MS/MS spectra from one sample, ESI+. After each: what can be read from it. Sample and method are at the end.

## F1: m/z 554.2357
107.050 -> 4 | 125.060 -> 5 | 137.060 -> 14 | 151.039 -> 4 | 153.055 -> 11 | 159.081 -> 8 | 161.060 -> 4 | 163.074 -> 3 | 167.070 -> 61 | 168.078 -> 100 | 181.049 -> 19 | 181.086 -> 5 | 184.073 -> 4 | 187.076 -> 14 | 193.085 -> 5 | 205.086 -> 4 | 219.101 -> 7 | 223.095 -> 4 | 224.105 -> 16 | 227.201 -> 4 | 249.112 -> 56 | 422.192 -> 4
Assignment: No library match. Formula candidates: C28H37NNaO9+ (97% of fragment height). Small ions: 153.055 C8H9O3+. Observed at 3.2 min.

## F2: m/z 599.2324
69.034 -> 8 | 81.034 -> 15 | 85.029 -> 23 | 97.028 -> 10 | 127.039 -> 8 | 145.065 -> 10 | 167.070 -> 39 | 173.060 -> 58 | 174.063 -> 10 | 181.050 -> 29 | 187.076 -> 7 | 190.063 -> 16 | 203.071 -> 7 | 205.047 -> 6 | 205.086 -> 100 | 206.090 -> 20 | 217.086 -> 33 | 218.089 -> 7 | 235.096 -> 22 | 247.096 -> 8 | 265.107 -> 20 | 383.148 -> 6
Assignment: C28H39O14+; most likely C28H38O14 as [M+H]+. No structure assigned. This ion alone may not settle the call. Observed at 3.2 min.
Annotated peaks: 69.034 C4H5O+ | 81.034 C5H5O+ | 85.029 C4H5O2+ | 97.028 C5H5O2+ | 127.039 C6H7O3+ | 145.065 C10H9O+ | 167.070 C9H11O3+ | 173.060 C11H9O2+ | 181.050 C9H9O4+ | 187.076 C12H11O2+ | 190.063 C11H10O3+• | 203.071 C12H11O3+ | 205.086 C12H13O3+ | 217.086 C13H13O3+ | 235.096 C13H15O4+ | 247.096 C14H15O4+ | 265.107 C14H17O5+

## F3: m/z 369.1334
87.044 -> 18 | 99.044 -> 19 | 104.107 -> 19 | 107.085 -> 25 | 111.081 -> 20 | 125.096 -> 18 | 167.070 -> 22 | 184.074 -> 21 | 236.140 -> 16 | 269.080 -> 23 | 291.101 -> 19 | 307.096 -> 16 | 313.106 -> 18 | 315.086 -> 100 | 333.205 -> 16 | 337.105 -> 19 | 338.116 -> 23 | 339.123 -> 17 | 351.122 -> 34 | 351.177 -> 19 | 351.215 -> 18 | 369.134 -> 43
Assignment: Tentative composition C21H21O6+. Observed at 3.2 min.
Annotated peaks: 87.044 C4H7O2+ | 99.044 C5H7O2+ | 107.085 C8H11+ | 111.081 C7H11O+ | 167.070 C9H11O3+ | 184.074 C9H12O4+• | 269.080 C16H13O4+ | 291.101 C19H15O3+ loss of C2H6O3 | 307.096 C19H15O4+ loss of C2H6O2 | 313.106 C18H17O5+ loss of C3H4O | 315.086 C17H15O6+ loss of C4H6 | 338.116 C20H18O5+• | 339.123 C20H19O5+ loss of CH2O | 351.122 C21H19O5+ loss of H2O | 369.134 precursor

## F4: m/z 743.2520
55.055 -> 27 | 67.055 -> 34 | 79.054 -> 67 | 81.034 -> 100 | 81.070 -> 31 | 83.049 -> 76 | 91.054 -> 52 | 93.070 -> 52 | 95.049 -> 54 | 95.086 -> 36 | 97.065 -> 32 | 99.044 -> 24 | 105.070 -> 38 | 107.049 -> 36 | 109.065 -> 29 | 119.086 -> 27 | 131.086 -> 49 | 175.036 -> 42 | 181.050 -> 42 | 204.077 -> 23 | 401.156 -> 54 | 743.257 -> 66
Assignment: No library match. Formula candidates: C30H48O19P+ (100% of fragment height); C35H44NaO16+ (100% of fragment height). Small ions: 131.086 C10H11+, 119.086 C9H11+, 109.065 C7H9O+, 107.049 C7H7O+, 105.070 C8H9+, 99.044 C5H7O2+, 97.065 C6H9O+, 95.086 C7H11+, 95.049 C6H7O+, 93.070 C7H9+, 91.054 C7H7+, 83.049 C5H7O+, 81.070 C6H9+, 81.034 C5H5O+, 79.054 C6H7+, 67.055 C5H7+, 55.055 C4H7+. Observed at 3.3 min.

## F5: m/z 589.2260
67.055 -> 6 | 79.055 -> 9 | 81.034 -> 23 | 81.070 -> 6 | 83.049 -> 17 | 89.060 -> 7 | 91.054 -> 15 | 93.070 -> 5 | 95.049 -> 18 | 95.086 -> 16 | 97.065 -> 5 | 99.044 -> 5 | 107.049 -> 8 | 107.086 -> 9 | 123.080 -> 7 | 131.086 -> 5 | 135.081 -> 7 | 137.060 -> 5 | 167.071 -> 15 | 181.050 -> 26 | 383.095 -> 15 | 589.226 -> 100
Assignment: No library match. Formula candidates: C34H39O5P2+ (100% of fragment height); C28H38NaO12+ (100% of fragment height); C34H37O7S+ (100% of fragment height). Small ions: 135.081 C9H11O+, 131.086 C10H11+, 107.086 C8H11+, 107.049 C7H7O+, 99.044 C5H7O2+, 97.065 C6H9O+, 95.086 C7H11+, 95.049 C6H7O+, 93.070 C7H9+, 91.054 C7H7+, 89.060 C4H9O2+, 83.049 C5H7O+, 81.070 C6H9+, 81.034 C5H5O+, 79.055 C6H7+, 67.055 C5H7+. Observed at 3.5 min.

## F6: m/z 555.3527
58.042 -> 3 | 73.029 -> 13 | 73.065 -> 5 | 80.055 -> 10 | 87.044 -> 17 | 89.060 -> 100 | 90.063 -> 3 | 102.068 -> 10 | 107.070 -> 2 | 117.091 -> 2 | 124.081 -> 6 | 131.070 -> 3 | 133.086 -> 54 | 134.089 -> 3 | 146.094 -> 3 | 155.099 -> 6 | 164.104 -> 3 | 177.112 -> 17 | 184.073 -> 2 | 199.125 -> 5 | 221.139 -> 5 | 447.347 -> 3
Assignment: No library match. Formula candidates: C30H51O9+ (77% of fragment height). Small ions: 89.060 C4H9O2+, 87.044 C4H7O2+, 73.065 C4H9O+, 73.029 C3H5O2+. Observed at 3.6 min.

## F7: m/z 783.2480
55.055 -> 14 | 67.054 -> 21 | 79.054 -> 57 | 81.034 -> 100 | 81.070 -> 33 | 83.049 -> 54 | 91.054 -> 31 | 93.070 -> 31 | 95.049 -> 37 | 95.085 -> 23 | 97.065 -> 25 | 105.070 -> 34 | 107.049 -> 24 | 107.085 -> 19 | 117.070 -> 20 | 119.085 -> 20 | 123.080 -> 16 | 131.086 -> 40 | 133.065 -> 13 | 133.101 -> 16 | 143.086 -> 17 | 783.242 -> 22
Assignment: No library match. No formula scored well. Small ions: 143.086 C11H11+, 131.086 C10H11+, 119.085 C9H11+, 117.070 C9H9+, 107.085 C8H11+, 107.049 C7H7O+, 105.070 C8H9+, 97.065 C6H9O+, 95.085 C7H11+, 95.049 C6H7O+, 93.070 C7H9+, 91.054 C7H7+, 83.049 C5H7O+, 81.070 C6H9+, 81.034 C5H5O+, 79.054 C6H7+, 67.054 C5H7+, 55.055 C4H7+. Observed at 3.8 min.

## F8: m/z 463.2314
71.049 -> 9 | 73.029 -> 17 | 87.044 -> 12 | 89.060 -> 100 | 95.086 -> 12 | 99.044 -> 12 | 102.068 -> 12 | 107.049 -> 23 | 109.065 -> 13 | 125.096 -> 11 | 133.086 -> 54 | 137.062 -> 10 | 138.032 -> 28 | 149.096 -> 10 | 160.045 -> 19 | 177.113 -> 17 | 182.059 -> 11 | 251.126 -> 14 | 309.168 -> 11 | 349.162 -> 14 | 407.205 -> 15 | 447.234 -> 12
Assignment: Tentatively OCC1OC(OC(CCCCc2ccc(O)cc2)CCc2ccc(O)cc2)C(O)C(O)C1O or a related isomer (C25H34O8, [M+H]+). This scan alone may not settle the call. Observed at 3.8 min.
Annotated peaks: 71.049 C4H7O+ | 73.029 C3H5O2+ | 87.044 C4H7O2+ | 89.060 C4H9O2+ | 95.086 C7H11+ | 99.044 C5H7O2+ | 107.049 C7H7O+ | 109.065 C7H9O+ | 149.096 C10H13O+ | 177.113 C8H17O4+ | 407.205 C22H31O7+ loss of C3H4O

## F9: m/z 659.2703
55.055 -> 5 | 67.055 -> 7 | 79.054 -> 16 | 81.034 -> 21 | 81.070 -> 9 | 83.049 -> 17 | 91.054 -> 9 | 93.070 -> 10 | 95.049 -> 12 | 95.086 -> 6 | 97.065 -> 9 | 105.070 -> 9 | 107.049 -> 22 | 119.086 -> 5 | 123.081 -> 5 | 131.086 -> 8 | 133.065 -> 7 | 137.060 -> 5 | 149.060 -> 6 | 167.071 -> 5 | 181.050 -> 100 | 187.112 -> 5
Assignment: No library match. Formula candidates: C34H43O13+ (100% of fragment height); C35H39N4O9+ (100% of fragment height). The first would be C34H42O13 as [M+H]+. Assuming C34H43O13+: fragments: 187.112 C13H15O+, 181.050 C9H9O4+, 167.071 C9H11O3+, 149.060 C9H9O2+, 137.060 C8H9O2+, 133.065 C9H9O+, 131.086 C10H11+, 119.086 C9H11+, 107.049 C7H7O+, 105.070 C8H9+, 97.065 C6H9O+, 95.086 C7H11+, 95.049 C6H7O+, 93.070 C7H9+, 91.054 C7H7+, 83.049 C5H7O+, 81.070 C6H9+, 81.034 C5H5O+, 79.054 C6H7+, 67.055 C5H7+, 55.055 C4H7+. Observed at 3.8 min.

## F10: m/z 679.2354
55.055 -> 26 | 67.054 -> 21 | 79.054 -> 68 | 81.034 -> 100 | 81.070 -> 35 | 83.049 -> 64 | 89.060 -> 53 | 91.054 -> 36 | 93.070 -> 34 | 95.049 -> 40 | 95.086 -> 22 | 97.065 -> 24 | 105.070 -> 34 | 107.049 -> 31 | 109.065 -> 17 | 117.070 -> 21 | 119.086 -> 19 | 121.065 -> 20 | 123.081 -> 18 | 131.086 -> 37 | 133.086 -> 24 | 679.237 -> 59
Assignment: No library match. Formula candidates: C29H44O16P+ (100% of fragment height); C34H40NaO13+ (100% of fragment height); C36H39O13+ (100% of fragment height). Small ions: 131.086 C10H11+, 121.065 C8H9O+, 119.086 C9H11+, 117.070 C9H9+, 109.065 C7H9O+, 107.049 C7H7O+, 105.070 C8H9+, 97.065 C6H9O+, 95.086 C7H11+, 95.049 C6H7O+, 93.070 C7H9+, 91.054 C7H7+, 89.060 C4H9O2+, 83.049 C5H7O+, 81.070 C6H9+, 81.034 C5H5O+, 79.054 C6H7+, 67.054 C5H7+, 55.055 C4H7+. Observed at 3.9 min.

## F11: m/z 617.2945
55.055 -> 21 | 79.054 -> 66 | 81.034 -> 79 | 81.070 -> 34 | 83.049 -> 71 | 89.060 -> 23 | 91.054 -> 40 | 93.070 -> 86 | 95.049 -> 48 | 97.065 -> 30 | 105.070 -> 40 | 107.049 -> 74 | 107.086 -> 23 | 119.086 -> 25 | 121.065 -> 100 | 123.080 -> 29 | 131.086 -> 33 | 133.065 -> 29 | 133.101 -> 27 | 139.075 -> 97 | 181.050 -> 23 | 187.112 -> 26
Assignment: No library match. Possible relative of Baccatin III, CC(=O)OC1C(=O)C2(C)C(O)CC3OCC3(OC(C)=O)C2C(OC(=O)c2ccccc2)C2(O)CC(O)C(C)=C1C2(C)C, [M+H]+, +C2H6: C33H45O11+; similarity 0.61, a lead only. Formula candidates: C33H45O11+ (100% of fragment height). The first would be C33H44O11 as [M+H]+. Assuming C33H45O11+: fragment formulas: 187.112 C13H15O+, 181.050 C9H9O4+, 139.075 C8H11O2+, 133.065 C9H9O+, 131.086 C10H11+, 121.065 C8H9O+, 119.086 C9H11+, 107.086 C8H11+, 107.049 C7H7O+, 105.070 C8H9+, 97.065 C6H9O+, 95.049 C6H7O+, 93.070 C7H9+, 91.054 C7H7+, 89.060 C4H9O2+, 83.049 C5H7O+, 81.070 C6H9+, 81.034 C5H5O+, 79.054 C6H7+, 55.055 C4H7+. Observed at 3.9 min.

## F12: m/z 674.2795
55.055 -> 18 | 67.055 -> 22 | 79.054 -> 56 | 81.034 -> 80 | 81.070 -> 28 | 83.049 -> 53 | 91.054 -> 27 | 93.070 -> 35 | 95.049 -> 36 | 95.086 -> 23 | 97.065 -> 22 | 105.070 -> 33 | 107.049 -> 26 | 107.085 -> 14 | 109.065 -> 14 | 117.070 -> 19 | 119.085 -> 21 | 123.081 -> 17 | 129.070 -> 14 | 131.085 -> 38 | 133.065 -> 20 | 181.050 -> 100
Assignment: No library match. Formula candidates: C34H44NO13+ (100% of fragment height). The first would be C34H40O13 as [M+NH4]+. Assuming C34H44NO13+: main product ions: 181.050 C9H9O4+, 133.065 C9H9O+, 131.085 C10H11+, 129.070 C10H9+, 119.085 C9H11+, 117.070 C9H9+, 109.065 C7H9O+, 107.085 C8H11+, 107.049 C7H7O+, 105.070 C8H9+, 97.065 C6H9O+, 95.086 C7H11+, 95.049 C6H7O+, 93.070 C7H9+, 91.054 C7H7+, 83.049 C5H7O+, 81.070 C6H9+, 81.034 C5H5O+, 79.054 C6H7+, 67.055 C5H7+, 55.055 C4H7+. Observed at 3.9 min.

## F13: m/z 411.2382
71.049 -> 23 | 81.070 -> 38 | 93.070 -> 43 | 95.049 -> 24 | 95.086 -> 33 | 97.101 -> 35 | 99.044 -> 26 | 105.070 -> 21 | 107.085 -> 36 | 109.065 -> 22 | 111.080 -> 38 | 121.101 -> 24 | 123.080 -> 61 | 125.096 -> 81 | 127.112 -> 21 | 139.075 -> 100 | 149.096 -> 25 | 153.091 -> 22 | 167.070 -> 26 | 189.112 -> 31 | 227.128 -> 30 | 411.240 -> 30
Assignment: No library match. Formula candidates: C22H35O7+ (100% of fragment height). Assuming C22H35O7+: main product ions: 227.128 C12H19O4+, 189.112 C9H17O4+, 167.070 C9H11O3+, 153.091 C9H13O2+, 149.096 C10H13O+, 139.075 C8H11O2+, 127.112 C8H15O+, 111.080 C7H11O+, 109.065 C7H9O+, 107.085 C8H11+, 105.070 C8H9+, 99.044 C5H7O2+, 97.101 C7H13+, 95.086 C7H11+, 95.049 C6H7O+, 93.070 C7H9+, 81.070 C6H9+, 71.049 C4H7O+. Observed at 4.0 min.

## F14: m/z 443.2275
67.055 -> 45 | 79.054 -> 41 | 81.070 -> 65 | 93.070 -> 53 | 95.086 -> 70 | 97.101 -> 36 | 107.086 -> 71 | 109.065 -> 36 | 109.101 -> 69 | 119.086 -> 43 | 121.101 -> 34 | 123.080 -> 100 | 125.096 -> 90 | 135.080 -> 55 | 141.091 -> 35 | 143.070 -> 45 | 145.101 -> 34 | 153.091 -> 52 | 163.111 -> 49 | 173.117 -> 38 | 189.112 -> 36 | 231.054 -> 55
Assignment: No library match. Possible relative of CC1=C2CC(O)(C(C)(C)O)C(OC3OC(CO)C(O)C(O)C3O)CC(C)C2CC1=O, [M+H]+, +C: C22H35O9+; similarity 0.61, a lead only. Formula candidates: C22H35O9+ (95% of fragment height). The first would be C22H34O9 as [M+H]+. Assuming C22H35O9+: fragment formulas: 189.112 C9H17O4+, 173.117 C9H17O3+, 163.111 C11H15O+, 153.091 C9H13O2+, 145.101 C11H13+, 143.070 C7H11O3+, 141.091 C8H13O2+, 135.080 C9H11O+, 119.086 C9H11+, 109.101 C8H13+, 109.065 C7H9O+, 107.086 C8H11+, 97.101 C7H13+, 95.086 C7H11+, 93.070 C7H9+, 81.070 C6H9+, 79.054 C6H7+, 67.055 C5H7+. Observed at 4.1 min.

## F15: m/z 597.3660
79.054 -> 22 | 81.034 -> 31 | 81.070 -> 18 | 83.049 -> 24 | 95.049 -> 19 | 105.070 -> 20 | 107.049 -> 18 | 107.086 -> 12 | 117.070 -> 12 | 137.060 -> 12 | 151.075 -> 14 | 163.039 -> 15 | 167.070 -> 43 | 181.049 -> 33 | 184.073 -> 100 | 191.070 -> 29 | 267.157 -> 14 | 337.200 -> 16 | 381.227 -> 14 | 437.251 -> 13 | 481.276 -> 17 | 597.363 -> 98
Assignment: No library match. No formula scored well. Small ions: 117.070 C9H9+, 107.086 C8H11+, 107.049 C7H7O+, 105.070 C8H9+, 95.049 C6H7O+, 83.049 C5H7O+, 81.070 C6H9+, 81.034 C5H5O+, 79.054 C6H7+. Observed at 4.1 min.

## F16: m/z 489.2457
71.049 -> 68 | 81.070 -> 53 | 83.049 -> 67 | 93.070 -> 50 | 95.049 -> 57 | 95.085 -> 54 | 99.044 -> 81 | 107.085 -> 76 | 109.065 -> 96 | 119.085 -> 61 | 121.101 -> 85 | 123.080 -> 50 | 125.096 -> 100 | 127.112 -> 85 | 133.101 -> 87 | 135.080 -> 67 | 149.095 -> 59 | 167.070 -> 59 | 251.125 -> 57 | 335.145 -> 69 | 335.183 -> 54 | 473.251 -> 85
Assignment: Tentative composition C25H38NaO8+. Observed at 4.1 min.
Annotated peaks: 71.049 C4H7O+ | 81.070 C6H9+ | 83.049 C5H7O+ | 93.070 C7H9+ | 95.049 C6H7O+ | 95.085 C7H11+ | 99.044 C5H7O2+ | 107.085 C8H11+ | 109.065 C7H9O+ | 119.085 C9H11+ | 127.112 C8H15O+ | 135.080 C9H11O+ | 149.095 C10H13O+ | 167.070 C9H11O3+ | 251.125 C12H20NaO4+ | 335.183 C17H28NaO5+

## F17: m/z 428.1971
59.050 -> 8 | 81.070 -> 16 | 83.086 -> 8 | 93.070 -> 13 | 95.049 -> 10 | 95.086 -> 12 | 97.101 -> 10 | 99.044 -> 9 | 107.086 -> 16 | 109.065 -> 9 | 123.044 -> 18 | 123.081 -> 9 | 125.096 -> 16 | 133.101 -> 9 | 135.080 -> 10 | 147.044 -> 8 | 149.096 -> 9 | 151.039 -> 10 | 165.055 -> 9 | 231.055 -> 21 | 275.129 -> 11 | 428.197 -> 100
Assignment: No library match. Formula candidates: C23H27FN3O4+ (100% of fragment height). Small ions: 149.096 C10H13O+, 135.080 C9H11O+, 123.044 C7H7O2+, 109.065 C7H9O+, 107.086 C8H11+, 99.044 C5H7O2+, 97.101 C7H13+, 95.086 C7H11+, 95.049 C6H7O+, 93.070 C7H9+, 83.086 C6H11+, 81.070 C6H9+, 59.050 C3H7O+. Observed at 4.1 min.

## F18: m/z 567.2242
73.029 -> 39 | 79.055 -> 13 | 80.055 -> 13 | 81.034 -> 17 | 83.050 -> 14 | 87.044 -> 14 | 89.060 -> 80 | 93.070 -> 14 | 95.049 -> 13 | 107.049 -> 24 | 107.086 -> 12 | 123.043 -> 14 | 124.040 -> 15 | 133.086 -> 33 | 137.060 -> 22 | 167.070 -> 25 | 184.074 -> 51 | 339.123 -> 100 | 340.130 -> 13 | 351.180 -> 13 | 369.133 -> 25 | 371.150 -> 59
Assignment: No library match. No formula scored well. Small ions: 124.040 C6H6NO2+, 107.086 C8H11+, 107.049 C7H7O+, 95.049 C6H7O+, 93.070 C7H9+, 89.060 C4H9O2+, 87.044 C4H7O2+, 83.050 C5H7O+, 81.034 C5H5O+, 79.055 C6H7+, 73.029 C3H5O2+. Observed at 4.2 min.

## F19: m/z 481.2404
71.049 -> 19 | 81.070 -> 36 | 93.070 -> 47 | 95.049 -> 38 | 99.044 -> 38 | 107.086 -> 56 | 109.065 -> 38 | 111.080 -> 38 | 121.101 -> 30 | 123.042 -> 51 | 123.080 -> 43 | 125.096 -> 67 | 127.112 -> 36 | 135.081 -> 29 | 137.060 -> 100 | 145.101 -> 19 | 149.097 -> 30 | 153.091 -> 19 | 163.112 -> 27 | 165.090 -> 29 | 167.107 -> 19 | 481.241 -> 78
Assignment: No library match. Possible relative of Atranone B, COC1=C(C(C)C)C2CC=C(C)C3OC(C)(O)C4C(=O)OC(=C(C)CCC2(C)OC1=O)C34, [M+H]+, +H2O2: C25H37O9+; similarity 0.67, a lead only. Formula candidates: C23H38NaO9+ (100% of fragment height). Small ions: 163.112 C11H15O+, 149.097 C10H13O+, 145.101 C11H13+, 135.081 C9H11O+, 127.112 C8H15O+, 111.080 C7H11O+, 109.065 C7H9O+, 107.086 C8H11+, 99.044 C5H7O2+, 95.049 C6H7O+, 93.070 C7H9+, 81.070 C6H9+, 71.049 C4H7O+. Observed at 4.2 min.

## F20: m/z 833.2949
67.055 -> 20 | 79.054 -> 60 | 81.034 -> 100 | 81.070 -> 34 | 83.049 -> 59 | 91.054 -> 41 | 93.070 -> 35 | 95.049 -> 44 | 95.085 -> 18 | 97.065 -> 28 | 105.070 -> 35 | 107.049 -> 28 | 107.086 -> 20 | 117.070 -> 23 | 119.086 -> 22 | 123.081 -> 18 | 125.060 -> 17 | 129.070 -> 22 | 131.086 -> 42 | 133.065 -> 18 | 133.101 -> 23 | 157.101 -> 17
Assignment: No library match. No formula scored well. Small ions: 157.101 C12H13+, 131.086 C10H11+, 129.070 C10H9+, 125.060 C7H9O2+, 119.086 C9H11+, 117.070 C9H9+, 107.086 C8H11+, 107.049 C7H7O+, 105.070 C8H9+, 97.065 C6H9O+, 95.085 C7H11+, 95.049 C6H7O+, 93.070 C7H9+, 91.054 C7H7+, 83.049 C5H7O+, 81.070 C6H9+, 81.034 C5H5O+, 79.054 C6H7+, 67.055 C5H7+. Observed at 4.2 min.

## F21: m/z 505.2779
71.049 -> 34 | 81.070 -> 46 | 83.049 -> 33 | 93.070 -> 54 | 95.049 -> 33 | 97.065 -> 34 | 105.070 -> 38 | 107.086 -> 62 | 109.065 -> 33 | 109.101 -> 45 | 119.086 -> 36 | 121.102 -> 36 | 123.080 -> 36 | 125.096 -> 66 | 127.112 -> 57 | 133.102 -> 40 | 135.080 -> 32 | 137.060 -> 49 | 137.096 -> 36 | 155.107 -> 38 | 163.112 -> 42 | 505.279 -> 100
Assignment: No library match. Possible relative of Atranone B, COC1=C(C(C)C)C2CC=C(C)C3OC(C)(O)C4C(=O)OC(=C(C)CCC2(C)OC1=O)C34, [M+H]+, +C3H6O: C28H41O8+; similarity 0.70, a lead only. Formula candidates: C28H41O8+ (100% of fragment height). Small ions: 163.112 C11H15O+, 155.107 C9H15O2+, 137.096 C9H13O+, 137.060 C8H9O2+, 135.080 C9H11O+, 127.112 C8H15O+, 119.086 C9H11+, 109.101 C8H13+, 109.065 C7H9O+, 107.086 C8H11+, 105.070 C8H9+, 97.065 C6H9O+, 95.049 C6H7O+, 93.070 C7H9+, 83.049 C5H7O+, 81.070 C6H9+, 71.049 C4H7O+. Observed at 4.2 min.

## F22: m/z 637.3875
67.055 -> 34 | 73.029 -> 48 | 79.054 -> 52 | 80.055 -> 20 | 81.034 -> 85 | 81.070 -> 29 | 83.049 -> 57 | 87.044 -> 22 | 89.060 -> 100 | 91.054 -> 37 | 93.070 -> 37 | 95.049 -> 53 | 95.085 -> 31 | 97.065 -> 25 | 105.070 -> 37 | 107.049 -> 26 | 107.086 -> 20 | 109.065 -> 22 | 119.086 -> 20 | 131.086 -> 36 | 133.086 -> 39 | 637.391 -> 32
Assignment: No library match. No formula scored well. Small ions: 131.086 C10H11+, 119.086 C9H11+, 109.065 C7H9O+, 107.086 C8H11+, 107.049 C7H7O+, 105.070 C8H9+, 97.065 C6H9O+, 95.085 C7H11+, 95.049 C6H7O+, 93.070 C7H9+, 91.054 C7H7+, 89.060 C4H9O2+, 87.044 C4H7O2+, 83.049 C5H7O+, 81.070 C6H9+, 81.034 C5H5O+, 79.054 C6H7+, 73.029 C3H5O2+, 67.055 C5H7+. Observed at 4.3 min.

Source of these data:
Acquired on: Q Exactive
Run type: blank
Method: C18 RP-UHPLC Q Exactive positive
Dataset: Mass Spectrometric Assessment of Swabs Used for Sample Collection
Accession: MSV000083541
